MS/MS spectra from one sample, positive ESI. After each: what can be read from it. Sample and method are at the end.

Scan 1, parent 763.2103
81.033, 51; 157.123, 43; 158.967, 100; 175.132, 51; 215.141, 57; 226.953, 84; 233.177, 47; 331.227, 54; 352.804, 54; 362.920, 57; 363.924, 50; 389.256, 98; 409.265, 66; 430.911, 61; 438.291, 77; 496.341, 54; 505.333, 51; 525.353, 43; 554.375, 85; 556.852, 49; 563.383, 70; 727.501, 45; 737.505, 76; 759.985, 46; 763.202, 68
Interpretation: Best ion formula, uncertain: C33H40NaO19+. A better scan would help confirm this. Retention time: 9.2 min.

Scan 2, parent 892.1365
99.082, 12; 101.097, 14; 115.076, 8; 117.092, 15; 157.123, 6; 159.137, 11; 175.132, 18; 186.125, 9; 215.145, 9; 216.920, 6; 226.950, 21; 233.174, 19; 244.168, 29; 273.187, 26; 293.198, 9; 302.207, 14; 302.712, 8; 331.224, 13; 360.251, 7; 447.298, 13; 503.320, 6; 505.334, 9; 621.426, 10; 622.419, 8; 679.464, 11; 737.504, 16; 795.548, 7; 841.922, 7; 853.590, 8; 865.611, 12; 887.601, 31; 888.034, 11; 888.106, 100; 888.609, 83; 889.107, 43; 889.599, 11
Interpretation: By mass alone: 157.123 C9H17O2+, 115.076 C6H11O2+, 101.097 C6H13O+. No confident formula. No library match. Retention time: 9.4 min.

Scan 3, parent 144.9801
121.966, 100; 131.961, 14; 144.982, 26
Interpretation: Likely inorganic or metal-containing ion. Retention time: 9.2 min.

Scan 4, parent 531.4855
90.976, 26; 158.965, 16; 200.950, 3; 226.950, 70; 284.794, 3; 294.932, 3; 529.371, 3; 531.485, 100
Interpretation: Best ion formula, uncertain: C32H64N2NaO2+. This ion alone may not settle the call. Much of the strong signal is not assigned to this ion. Retention time: 9.7 min.

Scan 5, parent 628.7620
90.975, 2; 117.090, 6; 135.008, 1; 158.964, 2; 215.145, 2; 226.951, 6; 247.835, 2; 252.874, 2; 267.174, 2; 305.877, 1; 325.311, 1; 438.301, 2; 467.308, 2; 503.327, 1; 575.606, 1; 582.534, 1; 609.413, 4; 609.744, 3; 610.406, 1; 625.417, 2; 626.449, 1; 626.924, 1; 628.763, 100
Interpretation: Likely inorganic or metal-containing ion. A better scan would help confirm this. Retention time: 9.4 min.

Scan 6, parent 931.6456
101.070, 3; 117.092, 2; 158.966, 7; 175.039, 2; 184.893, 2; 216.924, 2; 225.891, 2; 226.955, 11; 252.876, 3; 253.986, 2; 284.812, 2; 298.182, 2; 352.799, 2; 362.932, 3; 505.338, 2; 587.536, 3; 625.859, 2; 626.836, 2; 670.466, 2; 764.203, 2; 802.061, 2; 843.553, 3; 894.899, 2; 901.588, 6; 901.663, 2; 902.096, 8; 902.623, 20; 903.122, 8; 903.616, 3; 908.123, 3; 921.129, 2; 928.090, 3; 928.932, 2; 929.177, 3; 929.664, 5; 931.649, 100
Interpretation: Precursor loses C2H4 to 903.616. By mass alone: 117.092 C6H13O2+, 101.070 C4H9N2O+. No confident formula. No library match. Retention time: 9.4 min.

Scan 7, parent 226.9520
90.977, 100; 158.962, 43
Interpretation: Probably not a sample metabolite as such: salt cluster ion, C3HO4F3Na3+. Retention time: 9.3 min.

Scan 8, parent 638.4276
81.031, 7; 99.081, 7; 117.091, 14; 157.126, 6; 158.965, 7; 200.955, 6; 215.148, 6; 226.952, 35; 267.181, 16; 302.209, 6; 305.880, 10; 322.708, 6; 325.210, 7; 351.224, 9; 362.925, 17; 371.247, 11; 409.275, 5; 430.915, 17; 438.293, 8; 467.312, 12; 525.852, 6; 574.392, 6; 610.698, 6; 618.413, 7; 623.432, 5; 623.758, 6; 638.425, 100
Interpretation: By mass alone: 117.091 C6H13O2+, 99.081 C6H11O+. No confident formula. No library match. Retention time: 9.7 min.

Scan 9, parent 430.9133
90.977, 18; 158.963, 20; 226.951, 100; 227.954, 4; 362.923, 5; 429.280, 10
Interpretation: Likely inorganic or metal-containing ion. Retention time: 9.7 min.

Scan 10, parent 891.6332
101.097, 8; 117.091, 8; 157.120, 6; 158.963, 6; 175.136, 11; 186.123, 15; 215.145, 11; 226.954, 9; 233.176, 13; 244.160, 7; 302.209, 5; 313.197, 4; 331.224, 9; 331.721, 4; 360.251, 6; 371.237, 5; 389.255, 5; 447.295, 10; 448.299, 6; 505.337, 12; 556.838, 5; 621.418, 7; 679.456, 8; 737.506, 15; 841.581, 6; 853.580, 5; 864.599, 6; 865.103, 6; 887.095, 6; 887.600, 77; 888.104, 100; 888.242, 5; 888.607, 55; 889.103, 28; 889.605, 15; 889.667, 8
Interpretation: By mass alone: 117.091 C6H13O2+, 101.097 C6H13O+. No confident formula. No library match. Retention time: 9.3 min.

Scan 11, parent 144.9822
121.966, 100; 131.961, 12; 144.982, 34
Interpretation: Likely inorganic or metal-containing ion. Retention time: 9.6 min.

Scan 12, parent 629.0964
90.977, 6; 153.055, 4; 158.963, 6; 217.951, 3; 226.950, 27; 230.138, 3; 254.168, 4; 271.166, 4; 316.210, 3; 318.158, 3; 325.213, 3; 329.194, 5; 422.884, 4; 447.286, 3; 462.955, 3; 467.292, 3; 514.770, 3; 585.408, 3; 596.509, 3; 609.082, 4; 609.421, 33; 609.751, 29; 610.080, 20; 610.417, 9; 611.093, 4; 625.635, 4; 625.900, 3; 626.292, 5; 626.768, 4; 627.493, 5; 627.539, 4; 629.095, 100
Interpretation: Likely inorganic or metal-containing ion. A better scan would help confirm this. Retention time: 9.4 min.

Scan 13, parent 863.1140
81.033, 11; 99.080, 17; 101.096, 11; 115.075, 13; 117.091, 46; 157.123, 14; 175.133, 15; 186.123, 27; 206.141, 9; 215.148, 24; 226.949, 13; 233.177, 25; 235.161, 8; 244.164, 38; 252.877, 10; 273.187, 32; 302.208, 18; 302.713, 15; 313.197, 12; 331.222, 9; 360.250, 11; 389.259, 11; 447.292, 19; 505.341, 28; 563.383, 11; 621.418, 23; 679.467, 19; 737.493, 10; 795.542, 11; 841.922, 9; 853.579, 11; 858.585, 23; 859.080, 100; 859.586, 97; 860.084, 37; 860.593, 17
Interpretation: By mass alone: 157.123 C9H17O2+, 115.075 C6H11O2+. No confident formula. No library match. Retention time: 9.1 min.

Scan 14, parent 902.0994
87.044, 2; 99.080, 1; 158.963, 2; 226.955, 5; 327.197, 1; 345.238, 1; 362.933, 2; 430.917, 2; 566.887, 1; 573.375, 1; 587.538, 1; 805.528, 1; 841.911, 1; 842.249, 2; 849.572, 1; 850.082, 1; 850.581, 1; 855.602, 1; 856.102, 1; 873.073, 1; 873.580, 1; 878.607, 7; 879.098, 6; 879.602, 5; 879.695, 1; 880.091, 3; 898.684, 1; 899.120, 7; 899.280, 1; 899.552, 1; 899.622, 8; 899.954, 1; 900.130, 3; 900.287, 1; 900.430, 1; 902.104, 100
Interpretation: By mass alone: 99.080 C6H11O+, 87.044 C4H7O2+. No confident formula. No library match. Retention time: 9.5 min.

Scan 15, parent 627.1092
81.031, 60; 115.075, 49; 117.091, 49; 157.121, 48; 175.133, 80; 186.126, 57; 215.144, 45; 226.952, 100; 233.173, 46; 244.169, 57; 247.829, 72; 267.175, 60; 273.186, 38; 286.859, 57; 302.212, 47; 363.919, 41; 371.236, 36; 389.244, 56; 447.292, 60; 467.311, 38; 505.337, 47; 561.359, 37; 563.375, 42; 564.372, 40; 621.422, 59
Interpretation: Best ion formula, uncertain: C20H29N4O15P2+. Retention time: 9.5 min.
Ranked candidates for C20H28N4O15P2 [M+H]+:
  Cc1cn(C2CC(O)C(COP(=O)(O)OC3CC(n4cc(C)c(=O)[nH]c4=O)OC3COP(=O)(O)O)O2)c(=O)[nH]c1=O 0.20
  Cc1cn(C2CC(OP(=O)(O)O)C(COP(=O)(O)OC3CC(n4cc(C)c(=O)[nH]c4=O)OC3CO)O2)c(=O)[nH]c1=O 0.09
  Cc1cn(C2CC(O)C(COP(=O)(O)OC3OC(n4cc(C)c(=O)[nH]c4=O)CC3COP(=O)(O)O)O2)c(=O)[nH]c1=O 0.05
  Cc1cn(C2CC(O)C(COP(=O)(O)OP(=O)(O)OC3CC(n4cc(C)c(=O)[nH]c4=O)OC3CO)O2)c(=O)[nH]c1=O 0.04
  other 0.62
Fragment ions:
  363.919 C4H4N3O13P2+
  302.212 C19H28NO2+
  273.186 C18H25O2+
  175.133 C9H19O3+
  117.091 C6H13O2+
  115.075 C6H11O2+
  81.031 C3H3N3+•

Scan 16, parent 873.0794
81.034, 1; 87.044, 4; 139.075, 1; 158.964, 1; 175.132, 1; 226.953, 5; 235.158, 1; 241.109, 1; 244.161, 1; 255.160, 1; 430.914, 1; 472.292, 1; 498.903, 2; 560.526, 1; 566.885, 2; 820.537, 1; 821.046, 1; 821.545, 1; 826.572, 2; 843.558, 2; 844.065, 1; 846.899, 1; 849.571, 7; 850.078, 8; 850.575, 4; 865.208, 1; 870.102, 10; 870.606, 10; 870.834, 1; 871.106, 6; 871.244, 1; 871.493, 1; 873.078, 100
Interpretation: By mass alone: 87.044 C4H7O2+, 81.034 C5H5O+. No confident formula. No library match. Retention time: 9.3 min.

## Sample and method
Organism: Homo sapiens
Mass spectrometer: maXis
Material: feces
Data set: Danone fermentation study
Repository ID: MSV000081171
